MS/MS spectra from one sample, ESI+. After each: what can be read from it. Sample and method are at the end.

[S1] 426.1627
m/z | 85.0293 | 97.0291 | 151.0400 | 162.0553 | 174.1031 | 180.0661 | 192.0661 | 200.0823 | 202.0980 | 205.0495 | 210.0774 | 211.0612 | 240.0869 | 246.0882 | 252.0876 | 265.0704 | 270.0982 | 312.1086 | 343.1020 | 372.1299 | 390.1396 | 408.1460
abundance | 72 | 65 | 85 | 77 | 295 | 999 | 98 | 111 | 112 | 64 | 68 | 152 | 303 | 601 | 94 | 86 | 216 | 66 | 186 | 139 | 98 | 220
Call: By mass alone: 174.1031 C10H12N3+, 97.0291 C5H5O2+, 85.0293 C4H5O2+. No confident formula. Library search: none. Elutes at 263 s.

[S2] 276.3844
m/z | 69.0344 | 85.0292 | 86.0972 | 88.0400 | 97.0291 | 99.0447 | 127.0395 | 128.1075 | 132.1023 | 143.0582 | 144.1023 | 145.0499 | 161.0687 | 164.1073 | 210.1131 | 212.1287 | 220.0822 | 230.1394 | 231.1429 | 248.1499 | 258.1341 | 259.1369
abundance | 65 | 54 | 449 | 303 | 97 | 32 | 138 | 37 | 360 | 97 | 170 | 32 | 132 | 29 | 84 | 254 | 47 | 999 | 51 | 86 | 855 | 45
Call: By mass alone: 69.0344 C4H5O+. No confident formula. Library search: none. Elutes at 268 s.

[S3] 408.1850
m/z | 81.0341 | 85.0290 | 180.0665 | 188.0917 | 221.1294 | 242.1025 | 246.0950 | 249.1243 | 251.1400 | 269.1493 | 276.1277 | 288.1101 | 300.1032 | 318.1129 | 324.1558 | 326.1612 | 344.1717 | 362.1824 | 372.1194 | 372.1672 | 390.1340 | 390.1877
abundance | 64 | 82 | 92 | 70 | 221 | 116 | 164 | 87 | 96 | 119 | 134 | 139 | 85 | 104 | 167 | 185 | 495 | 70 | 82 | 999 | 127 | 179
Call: Precursor loses CH2O2 + H2O to 344.1717. By mass alone: 85.0290 C4H5O2+, 81.0341 C5H5O+. No confident formula. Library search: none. Elutes at 267 s.

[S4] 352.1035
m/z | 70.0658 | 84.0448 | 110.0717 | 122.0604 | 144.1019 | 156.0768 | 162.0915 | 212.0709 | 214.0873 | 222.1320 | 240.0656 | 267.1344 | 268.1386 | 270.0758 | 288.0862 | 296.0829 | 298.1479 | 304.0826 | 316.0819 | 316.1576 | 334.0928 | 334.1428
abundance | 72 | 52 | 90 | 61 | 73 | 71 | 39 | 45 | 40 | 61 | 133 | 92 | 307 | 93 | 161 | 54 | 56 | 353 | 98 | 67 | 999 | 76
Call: By mass alone: 122.0604 C7H8NO+, 110.0717 C5H8N3+, 84.0448 C4H6NO+, 70.0658 C4H8N+. No confident formula. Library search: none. Elutes at 266 s.

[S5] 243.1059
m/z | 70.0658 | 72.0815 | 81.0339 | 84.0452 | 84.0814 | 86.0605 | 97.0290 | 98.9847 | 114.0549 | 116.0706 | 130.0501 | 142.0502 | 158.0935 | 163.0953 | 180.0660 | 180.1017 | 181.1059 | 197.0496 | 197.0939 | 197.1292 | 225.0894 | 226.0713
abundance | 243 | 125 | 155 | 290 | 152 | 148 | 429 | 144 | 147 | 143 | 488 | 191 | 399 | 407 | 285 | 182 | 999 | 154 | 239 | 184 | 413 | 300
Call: Ion formula probably C11H16NO5+. The selected precursor is its M+1 isotope peak. Elutes at 268 s.

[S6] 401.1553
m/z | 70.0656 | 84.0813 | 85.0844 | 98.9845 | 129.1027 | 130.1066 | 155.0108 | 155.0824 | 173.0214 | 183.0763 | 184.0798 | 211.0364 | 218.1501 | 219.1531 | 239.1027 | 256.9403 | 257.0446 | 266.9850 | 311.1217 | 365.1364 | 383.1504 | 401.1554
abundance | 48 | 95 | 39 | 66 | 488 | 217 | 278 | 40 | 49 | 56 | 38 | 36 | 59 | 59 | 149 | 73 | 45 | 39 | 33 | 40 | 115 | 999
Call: Precursor loses C6H10O5 to 239.1027. By mass alone: 155.0824 C7H11N2O2+, 129.1027 C6H13N2O+, 84.0813 C5H10N+, 70.0656 C4H8N+. No confident formula. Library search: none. Elutes at 267 s.

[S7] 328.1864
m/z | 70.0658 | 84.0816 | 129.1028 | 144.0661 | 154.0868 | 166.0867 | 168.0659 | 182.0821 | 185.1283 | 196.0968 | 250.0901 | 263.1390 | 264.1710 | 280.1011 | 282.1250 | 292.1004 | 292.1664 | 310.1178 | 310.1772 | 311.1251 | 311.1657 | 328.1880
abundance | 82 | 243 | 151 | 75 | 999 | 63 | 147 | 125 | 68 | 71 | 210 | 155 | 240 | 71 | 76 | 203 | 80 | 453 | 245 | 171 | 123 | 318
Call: Ion formula probably C15H26N3O5+. Elutes at 266 s.
Peak assignments: 70.0658: C4H8N+; 84.0816: C5H10N+; 129.1028: C6H13N2O+; 144.0661: C6H10NO3+; 154.0868: C8H12NO2+; 166.0867: C9H12NO2+; 168.0659: C8H10NO3+; 182.0821: C9H12NO3+; 196.0968: C10H14NO3+; 264.1710: C14H22N3O2+; 292.1664: C15H22N3O3+; 310.1772: C15H24N3O4+; 328.1880: C15H26N3O5+ (precursor)

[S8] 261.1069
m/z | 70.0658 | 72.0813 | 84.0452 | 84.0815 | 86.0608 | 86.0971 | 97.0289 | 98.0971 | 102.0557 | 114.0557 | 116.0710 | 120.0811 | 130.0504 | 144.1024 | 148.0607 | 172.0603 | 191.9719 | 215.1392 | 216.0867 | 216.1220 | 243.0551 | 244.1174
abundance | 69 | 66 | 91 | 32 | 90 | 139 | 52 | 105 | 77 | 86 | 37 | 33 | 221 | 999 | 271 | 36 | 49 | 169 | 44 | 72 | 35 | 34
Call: By mass alone: 144.1024 C7H14NO2+, 130.0504 C5H8NO3+, 114.0557 C5H8NO2+, 102.0557 C4H8NO2+, 98.0971 C6H12N+, 97.0289 C5H5O2+, 86.0971 C5H12N+, 86.0608 C4H8NO+, 84.0452 C4H6NO+, 72.0813 C4H10N+, 70.0658 C4H8N+. No confident formula. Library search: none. Elutes at 268 s.

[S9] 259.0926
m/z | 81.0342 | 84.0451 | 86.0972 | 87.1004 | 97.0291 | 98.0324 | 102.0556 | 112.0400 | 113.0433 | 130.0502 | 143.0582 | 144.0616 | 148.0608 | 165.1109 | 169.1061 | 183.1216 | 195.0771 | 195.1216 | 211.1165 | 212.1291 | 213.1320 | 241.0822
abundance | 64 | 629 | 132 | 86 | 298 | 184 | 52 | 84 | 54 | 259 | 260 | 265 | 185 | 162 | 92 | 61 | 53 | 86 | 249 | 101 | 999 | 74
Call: Ion formula probably C10H15N2O6+. A better scan would help confirm this. Elutes at 266 s.

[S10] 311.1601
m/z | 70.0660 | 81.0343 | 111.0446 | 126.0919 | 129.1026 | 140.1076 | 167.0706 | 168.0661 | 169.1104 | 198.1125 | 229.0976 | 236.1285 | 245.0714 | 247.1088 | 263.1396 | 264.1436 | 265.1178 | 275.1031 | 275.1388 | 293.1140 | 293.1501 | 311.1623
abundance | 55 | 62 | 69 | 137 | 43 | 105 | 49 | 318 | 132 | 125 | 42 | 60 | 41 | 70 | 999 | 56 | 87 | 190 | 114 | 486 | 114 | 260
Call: Ion formula probably C15H23N2O5+. Another ion of the same compound would help confirm this. Elutes at 267 s.
Peak assignments: 70.0660: C4H8N+; 81.0343: C5H5O+; 111.0446: C6H7O2+; 126.0919: C7H12NO+; 129.1026: C6H13N2O+; 140.1076: C8H14NO+; 167.0706: C9H11O3+; 168.0661: C8H10NO3+; 198.1125: C10H16NO3+; 229.0976: C13H13N2O2+; 236.1285: C13H18NO3+; 247.1088: C13H15N2O3+; 263.1396: C14H19N2O3+; 293.1501: C15H21N2O4+; 311.1623: C15H23N2O5+ (precursor)

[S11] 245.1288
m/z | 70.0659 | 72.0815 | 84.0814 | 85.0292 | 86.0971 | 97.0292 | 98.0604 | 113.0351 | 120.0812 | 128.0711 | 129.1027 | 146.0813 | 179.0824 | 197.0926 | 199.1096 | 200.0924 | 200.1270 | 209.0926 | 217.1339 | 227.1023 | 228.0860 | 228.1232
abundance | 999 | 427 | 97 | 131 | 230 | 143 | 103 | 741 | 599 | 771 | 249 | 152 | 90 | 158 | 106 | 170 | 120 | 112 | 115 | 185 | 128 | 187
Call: Precursor loses CO to 217.1339. By mass alone: 120.0812 C8H10N+, 113.0351 C4H5N2O2+, 98.0604 C5H8NO+, 97.0292 C5H5O2+, 86.0971 C5H12N+, 85.0292 C4H5O2+, 84.0814 C5H10N+, 72.0815 C4H10N+, 70.0659 C4H8N+. Formula candidates: C14H17N2O2+ (score 0.22, explains 66%). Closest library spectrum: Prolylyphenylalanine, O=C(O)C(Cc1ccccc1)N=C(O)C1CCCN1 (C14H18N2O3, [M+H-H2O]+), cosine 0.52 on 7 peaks; too weak to name it. Elutes at 268 s.

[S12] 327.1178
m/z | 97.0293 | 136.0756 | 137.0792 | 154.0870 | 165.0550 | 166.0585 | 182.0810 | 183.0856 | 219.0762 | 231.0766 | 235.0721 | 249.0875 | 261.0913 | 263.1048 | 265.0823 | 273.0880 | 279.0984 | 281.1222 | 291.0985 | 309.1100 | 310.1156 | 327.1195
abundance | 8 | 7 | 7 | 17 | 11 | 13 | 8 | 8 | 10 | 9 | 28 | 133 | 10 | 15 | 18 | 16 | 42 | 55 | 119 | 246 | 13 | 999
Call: Ion formula probably C14H19N2O7+. Elutes at 266 s.
Peak assignments: 154.0870: C8H12NO2+; 165.0550: C9H9O3+; 235.0721: C11H11N2O4+; 249.0875: C12H13N2O4+; 263.1048: C13H15N2O4+; 265.0823: C12H13N2O5+; 273.0880: C14H13N2O4+; 279.0984: C13H15N2O5+; 291.0985: C14H15N2O5+; 309.1100: C14H17N2O6+; 327.1195: C14H19N2O7+ (precursor)
Ranked candidates for C14H18N2O7 [M+H]+: Humilixanthin, O=C(O)C1=CC(=CC=NC(CCCO)C(=O)O)CC(C(=O)O)N1: 0.15; not listed: 0.85

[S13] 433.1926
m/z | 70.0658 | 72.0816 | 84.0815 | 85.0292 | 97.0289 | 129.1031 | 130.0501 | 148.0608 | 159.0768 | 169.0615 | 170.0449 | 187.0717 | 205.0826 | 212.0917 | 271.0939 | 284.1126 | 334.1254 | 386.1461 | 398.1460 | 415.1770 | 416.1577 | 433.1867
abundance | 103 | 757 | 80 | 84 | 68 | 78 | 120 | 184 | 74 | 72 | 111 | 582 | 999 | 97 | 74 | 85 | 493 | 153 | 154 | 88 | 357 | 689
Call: By mass alone: 169.0615 C7H9N2O3+, 159.0768 C6H11N2O3+, 130.0501 C5H8NO3+, 129.1031 C6H13N2O+, 97.0289 C5H5O2+, 85.0292 C4H5O2+, 84.0815 C5H10N+, 72.0816 C4H10N+, 70.0658 C4H8N+. No confident formula. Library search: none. Elutes at 267 s.

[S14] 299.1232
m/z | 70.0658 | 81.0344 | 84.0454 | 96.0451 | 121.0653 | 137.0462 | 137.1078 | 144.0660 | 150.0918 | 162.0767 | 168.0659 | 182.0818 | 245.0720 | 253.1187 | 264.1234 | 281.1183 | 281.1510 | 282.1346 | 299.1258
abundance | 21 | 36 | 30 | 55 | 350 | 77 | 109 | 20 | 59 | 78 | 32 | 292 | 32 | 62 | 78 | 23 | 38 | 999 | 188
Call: Ion formula probably C13H19N2O6+. Another ion of the same compound would help confirm this. Elutes at 265 s.

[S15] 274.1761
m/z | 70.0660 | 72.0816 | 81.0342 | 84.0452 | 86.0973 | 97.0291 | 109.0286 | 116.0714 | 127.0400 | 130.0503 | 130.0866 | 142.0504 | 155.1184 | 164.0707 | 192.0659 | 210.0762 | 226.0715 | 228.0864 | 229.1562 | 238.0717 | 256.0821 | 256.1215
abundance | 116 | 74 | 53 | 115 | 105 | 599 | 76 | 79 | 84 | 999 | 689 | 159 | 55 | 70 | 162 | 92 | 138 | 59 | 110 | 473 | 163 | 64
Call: Precursor loses CH3NO to 229.1562. By mass alone: 155.1184 C8H15N2O+, 142.0504 C6H8NO3+, 130.0866 C6H12NO2+, 130.0503 C5H8NO3+, 127.0400 C6H7O3+, 116.0714 C5H10NO2+, 109.0286 C6H5O2+, 97.0291 C5H5O2+, 86.0973 C5H12N+, 84.0452 C4H6NO+, 81.0342 C5H5O+, 72.0816 C4H10N+, 70.0660 C4H8N+. No confident formula. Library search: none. Elutes at 267 s.

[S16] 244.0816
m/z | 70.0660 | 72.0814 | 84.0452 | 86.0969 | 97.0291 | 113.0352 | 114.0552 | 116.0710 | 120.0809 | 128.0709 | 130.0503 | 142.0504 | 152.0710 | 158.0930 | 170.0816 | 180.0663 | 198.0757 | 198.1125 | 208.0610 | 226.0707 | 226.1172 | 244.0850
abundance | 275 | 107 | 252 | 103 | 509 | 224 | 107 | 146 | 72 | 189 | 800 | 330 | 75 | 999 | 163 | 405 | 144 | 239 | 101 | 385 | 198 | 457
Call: C10H14NO6+; most likely C10H13NO6 as [M+H]+. No structure assigned. Elutes at 267 s.
Peak assignments: 70.0660: C4H8N+; 72.0814: C4H10N+; 84.0452: C4H6NO+; 97.0291: C5H5O2+; 114.0552: C5H8NO2+; 116.0710: C5H10NO2+; 120.0809: C8H10N+; 128.0709: C6H10NO2+; 130.0503: C5H8NO3+; 142.0504: C6H8NO3+; 152.0710: C8H10NO2+; 170.0816: C8H12NO3+; 180.0663: C9H10NO3+; 208.0610: C10H10NO4+; 244.0850: C10H14NO6+ (precursor)

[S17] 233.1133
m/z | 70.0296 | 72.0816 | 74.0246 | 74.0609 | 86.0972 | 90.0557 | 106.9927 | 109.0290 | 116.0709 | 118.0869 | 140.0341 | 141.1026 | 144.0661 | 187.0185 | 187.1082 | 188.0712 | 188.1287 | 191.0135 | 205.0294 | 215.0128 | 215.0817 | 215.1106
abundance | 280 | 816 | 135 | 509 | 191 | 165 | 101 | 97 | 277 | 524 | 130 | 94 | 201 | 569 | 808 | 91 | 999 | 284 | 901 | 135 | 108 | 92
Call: C9H17N2O5+; most likely C9H16N2O5 as [M+H]+. No structure assigned. Elutes at 265 s.
Peak assignments: 70.0296: C3H4NO+; 72.0816: C4H10N+; 74.0246: C2H4NO2+; 74.0609: C3H8NO+; 86.0972: C5H12N+; 90.0557: C3H8NO2+; 109.0290: C6H5O2+; 116.0709: C5H10NO2+; 118.0869: C5H12NO2+; 140.0341: C6H6NO3+; 141.1026: C7H13N2O+; 144.0661: C6H10NO3+; 187.1082: C8H15N2O3+

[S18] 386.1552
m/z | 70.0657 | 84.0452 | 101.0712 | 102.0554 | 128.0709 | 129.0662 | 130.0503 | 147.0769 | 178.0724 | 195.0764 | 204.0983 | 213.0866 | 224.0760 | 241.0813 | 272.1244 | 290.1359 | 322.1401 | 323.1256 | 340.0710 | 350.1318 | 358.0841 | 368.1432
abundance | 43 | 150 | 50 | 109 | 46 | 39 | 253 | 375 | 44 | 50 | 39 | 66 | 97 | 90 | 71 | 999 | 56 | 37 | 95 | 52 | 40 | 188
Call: Formula candidates: C16H24N3O8+ (score 0.62, explains 66%). Under C16H24N3O8+: peaks explained: 322.1401 C15H20N3O5+, 290.1359 C11H20N3O6+, 272.1244 C11H18N3O5+, 195.0764 C9H11N2O3+, 178.0724 C6H12NO5+, 147.0769 C5H11N2O3+, 130.0503 C5H8NO3+, 128.0709 C6H10NO2+, 102.0554 C4H8NO2+, 101.0712 C4H9N2O+, 84.0452 C4H6NO+, 70.0657 C4H8N+. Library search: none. Elutes at 264 s.

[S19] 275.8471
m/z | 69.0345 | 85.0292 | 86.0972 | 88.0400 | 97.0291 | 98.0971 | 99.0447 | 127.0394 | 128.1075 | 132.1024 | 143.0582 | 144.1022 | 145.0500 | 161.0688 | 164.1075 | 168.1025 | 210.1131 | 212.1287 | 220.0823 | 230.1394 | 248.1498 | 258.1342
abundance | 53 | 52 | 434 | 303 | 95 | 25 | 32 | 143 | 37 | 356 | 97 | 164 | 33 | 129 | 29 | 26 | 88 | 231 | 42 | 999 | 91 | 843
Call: No confident formula. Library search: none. Elutes at 266 s.

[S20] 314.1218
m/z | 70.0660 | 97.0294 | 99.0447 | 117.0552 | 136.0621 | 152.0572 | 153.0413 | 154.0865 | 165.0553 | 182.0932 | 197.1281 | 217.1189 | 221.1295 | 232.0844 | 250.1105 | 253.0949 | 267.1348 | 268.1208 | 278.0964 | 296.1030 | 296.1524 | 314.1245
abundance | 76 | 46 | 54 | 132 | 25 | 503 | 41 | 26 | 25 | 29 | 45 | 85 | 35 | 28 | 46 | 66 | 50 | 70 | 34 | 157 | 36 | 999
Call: By mass alone: 154.0865 C8H12NO2+, 117.0552 C5H9O3+, 99.0447 C5H7O2+, 97.0294 C5H5O2+, 70.0660 C4H8N+. No confident formula. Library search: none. Elutes at 268 s.

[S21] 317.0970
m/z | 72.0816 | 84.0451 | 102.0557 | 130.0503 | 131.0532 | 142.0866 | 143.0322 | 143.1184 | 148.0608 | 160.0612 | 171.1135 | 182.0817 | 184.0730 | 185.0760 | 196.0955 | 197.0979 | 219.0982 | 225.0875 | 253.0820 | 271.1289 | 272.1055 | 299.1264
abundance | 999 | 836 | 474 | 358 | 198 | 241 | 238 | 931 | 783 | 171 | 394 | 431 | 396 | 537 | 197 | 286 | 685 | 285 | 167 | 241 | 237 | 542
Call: Precursor loses CH2O2 + H2O to 253.0820. By mass alone: 171.1135 C8H15N2O2+, 160.0612 C6H10NO4+, 143.1184 C7H15N2O+, 142.0866 C7H12NO2+, 130.0503 C5H8NO3+, 102.0557 C4H8NO2+, 84.0451 C4H6NO+, 72.0816 C4H10N+. Formula candidates: C12H17N2O8+ (score 0.16, explains 66%). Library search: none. Elutes at 268 s.

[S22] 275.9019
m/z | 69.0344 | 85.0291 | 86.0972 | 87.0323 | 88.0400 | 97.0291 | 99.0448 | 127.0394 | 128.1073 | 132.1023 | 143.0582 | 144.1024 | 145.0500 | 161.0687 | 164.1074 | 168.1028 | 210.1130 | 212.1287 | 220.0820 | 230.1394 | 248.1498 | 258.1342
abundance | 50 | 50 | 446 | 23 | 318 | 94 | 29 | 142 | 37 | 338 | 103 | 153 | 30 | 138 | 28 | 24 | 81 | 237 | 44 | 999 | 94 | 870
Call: No confident formula. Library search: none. Elutes at 269 s.

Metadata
Source given for the study: cereal vinegar sediment (food)
MS platform: Q Exactive HF-X
Study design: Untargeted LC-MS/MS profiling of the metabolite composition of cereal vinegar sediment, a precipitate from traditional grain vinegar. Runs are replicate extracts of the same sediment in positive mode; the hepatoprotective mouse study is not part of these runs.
Extract: 80% methanol
Material: cereal vinegar sediment
Method: positive mode, HSS T3, Q Exactive HF-X
Project: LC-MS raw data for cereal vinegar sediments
Keywords: cereal vinegar sediment, LC-MS
